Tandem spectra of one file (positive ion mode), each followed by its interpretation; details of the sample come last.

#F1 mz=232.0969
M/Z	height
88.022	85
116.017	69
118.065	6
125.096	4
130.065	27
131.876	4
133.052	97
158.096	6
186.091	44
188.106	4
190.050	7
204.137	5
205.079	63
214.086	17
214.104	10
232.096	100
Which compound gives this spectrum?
Ion formula probably C13H14NO3+. Eluted at 7.7 min.

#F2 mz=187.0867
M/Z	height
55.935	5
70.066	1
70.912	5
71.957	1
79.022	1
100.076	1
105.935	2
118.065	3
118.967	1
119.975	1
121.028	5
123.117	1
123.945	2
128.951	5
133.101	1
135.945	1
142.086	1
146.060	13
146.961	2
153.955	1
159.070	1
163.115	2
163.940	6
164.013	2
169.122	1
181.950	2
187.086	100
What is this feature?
Ion formula probably C11H11N2O+. Eluted at 7.7 min.

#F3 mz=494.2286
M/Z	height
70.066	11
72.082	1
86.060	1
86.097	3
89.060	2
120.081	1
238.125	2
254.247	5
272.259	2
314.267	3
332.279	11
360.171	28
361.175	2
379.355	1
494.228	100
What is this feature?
By mass alone: 89.060 C4H9O2+, 86.097 C5H12N+, 70.066 C4H8N+. Eluted at 7.7 min.

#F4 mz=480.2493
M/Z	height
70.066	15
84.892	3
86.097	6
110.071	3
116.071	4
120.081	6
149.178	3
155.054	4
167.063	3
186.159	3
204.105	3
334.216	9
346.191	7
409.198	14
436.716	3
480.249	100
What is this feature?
By mass alone: 120.081 C8H10N+, 116.071 C5H10NO2+, 86.097 C5H12N+, 70.066 C4H8N+. Eluted at 7.7 min.

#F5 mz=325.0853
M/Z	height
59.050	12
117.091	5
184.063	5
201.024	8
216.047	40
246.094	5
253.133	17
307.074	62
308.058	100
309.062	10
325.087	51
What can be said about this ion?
Ion formula probably C14H17N2O5S+. Confidence 0.58. Eluted at 7.7 min.
Annotated peaks: 59.050 C3H7O+ | 117.091 C6H13O2+ | 216.047 C12H10NOS+ | 307.074 C14H15N2O4S+ | 308.058 C14H14NO5S+ | 325.087 C14H17N2O5S+ (precursor)

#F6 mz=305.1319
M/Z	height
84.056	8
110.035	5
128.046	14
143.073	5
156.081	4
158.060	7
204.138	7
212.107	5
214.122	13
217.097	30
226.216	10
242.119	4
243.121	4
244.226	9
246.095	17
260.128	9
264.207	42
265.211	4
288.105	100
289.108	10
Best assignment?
Ion formula probably C16H21N2O2S+. Confidence 0.74. Eluted at 7.7 min.
Annotated peaks: 156.081 C11H10N+ | 158.060 C10H8NO+ | 204.138 C13H18NO+ | 212.107 C14H14NO+ | 214.122 C14H16NO+ | 217.097 C12H13N2O2+ | 242.119 C15H16NO2+ | 246.095 C14H16NOS+ | 288.105 C16H18NO2S+

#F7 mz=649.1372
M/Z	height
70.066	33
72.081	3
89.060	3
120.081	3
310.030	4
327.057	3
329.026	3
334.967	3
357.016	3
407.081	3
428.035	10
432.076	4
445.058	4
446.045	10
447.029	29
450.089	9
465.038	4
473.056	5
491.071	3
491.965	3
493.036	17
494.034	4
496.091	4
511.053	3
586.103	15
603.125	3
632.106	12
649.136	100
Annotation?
By mass alone: 120.081 C8H10N+, 89.060 C4H9O2+, 72.081 C4H10N+, 70.066 C4H8N+. Eluted at 7.7 min.

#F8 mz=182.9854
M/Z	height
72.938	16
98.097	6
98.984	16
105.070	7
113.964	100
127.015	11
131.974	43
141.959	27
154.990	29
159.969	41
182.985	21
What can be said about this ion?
Likely inorganic or metal-containing ion. Confidence 0.80. Eluted at 7.7 min.

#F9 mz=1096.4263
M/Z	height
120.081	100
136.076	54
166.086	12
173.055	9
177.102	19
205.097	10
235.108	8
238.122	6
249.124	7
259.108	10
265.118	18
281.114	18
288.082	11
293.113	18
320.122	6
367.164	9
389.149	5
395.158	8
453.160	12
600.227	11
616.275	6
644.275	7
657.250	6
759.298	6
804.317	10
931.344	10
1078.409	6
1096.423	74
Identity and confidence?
By mass alone: 173.055 C6H9N2O4+, 120.081 C8H10N+. Eluted at 7.7 min.

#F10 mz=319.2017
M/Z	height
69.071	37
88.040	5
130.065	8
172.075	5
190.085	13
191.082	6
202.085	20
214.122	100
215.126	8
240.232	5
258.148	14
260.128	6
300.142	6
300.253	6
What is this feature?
Likely formula C18H26N2O3 ([M+H]+, ion C18H27N2O3+). Confidence 0.82. Eluted at 7.7 min.
Annotated peaks: 69.071 C5H9+ | 88.040 C3H6NO2+ | 130.065 C9H8N+ | 172.075 C11H10NO+ | 191.082 C10H11N2O2+ | 202.085 C12H12NO2+ | 214.122 C14H16NO+ | 258.148 C16H20NO2+ | 260.128 C15H18NO3+

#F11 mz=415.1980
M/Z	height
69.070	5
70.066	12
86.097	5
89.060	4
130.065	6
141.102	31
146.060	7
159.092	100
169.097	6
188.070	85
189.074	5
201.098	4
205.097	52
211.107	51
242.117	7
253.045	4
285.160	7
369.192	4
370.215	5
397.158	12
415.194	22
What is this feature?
Likely formula C21H26N4O5 ([M+H]+, ion C21H27N4O5+). Confidence 0.86. Eluted at 7.8 min.
Possible structures for C21H26N4O5 [M+H]+ (probability): CC(C)CC1NC(=O)C(CC(=O)NC(Cc2c[nH]c3ccccc23)C(=O)O)NC1=O (in silico) (13%) | none of these (87%)
Annotated peaks: 69.070 C5H9+ | 70.066 C4H8N+ | 86.097 C5H12N+ | 130.065 C9H8N+ | 141.102 C7H13N2O+ | 146.060 C9H8NO+ | 159.092 C10H11N2+ | 169.097 C8H13N2O2+ | 188.070 C11H10NO2+ | 201.098 C7H13N4O3+ | 205.097 C11H13N2O2+ | 211.107 C10H15N2O3+ | 242.117 C15H16NO2+ | 285.160 C17H21N2O2+ | 369.192 C20H25N4O3+ | 415.194 C21H27N4O5+ (precursor)

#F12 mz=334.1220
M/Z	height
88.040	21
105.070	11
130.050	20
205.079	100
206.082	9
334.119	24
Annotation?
Neutral losses: C5H7NO3 to 205.079. Tentative formulas, best first: C16H20N3O3S+ 0.82. The first would be C16H19N3O3S as [M+H]+. If C16H20N3O3S+: main product ions: 205.079 C11H13N2S+, 130.050 C5H8NO3+, 105.070 C8H9+, 88.040 C3H6NO2+. Eluted at 7.8 min.

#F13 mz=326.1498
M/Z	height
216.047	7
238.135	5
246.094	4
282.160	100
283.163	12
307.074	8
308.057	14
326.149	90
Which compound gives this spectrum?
Likely formula C18H19N3O3 ([M+H]+, ion C18H20N3O3+). Confidence 0.81. Eluted at 7.8 min.
Possible structures for C18H19N3O3 [M+H]+ (probability): CCc1nc(N2CCCCC2C(=O)O)c2oc3ccccc3c2n1 (26%) | none of these (74%)
Annotated peaks: 238.135 C15H16N3+ | 282.160 C17H20N3O+ | 326.149 C18H20N3O3+ (precursor)

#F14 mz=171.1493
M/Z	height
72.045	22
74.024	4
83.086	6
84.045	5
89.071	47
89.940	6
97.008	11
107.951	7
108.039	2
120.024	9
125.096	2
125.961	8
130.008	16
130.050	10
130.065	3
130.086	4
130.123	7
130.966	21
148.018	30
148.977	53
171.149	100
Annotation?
Ion formula probably C9H19N2O+. Eluted at 7.8 min.

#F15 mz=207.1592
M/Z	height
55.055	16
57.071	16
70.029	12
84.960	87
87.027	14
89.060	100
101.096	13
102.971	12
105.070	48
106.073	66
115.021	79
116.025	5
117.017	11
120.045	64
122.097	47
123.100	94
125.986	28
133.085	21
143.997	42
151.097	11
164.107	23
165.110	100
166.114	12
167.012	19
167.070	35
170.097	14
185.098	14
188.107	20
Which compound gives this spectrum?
Composition C10H23O4+; not identified further. A better scan would help confirm this. Some main peaks are unassigned, so the spectrum may be mixed. Eluted at 7.8 min.

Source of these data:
Listed for the study as a whole: Maribacter ulvicola strain DSM 15366, Algoriphagus sp. PR1, Zobellia uliginosa, Labrenzia sp. 011
Preparation in this study: Cultures in marine broth; SPE extraction eluted with 20, 50 and 100% methanol; analysed by high-resolution ESI LC-MS/MS.
Study design: Marine bacteria were cultured in marine broth and extracted by solid-phase extraction with stepwise methanol elution (20, 50, 100%). The data are for metabolite profiling of the extracts, with no defined comparison.
Extract: SPE with methanol steps (20, 50, 100%)
Medium: marine broth
Data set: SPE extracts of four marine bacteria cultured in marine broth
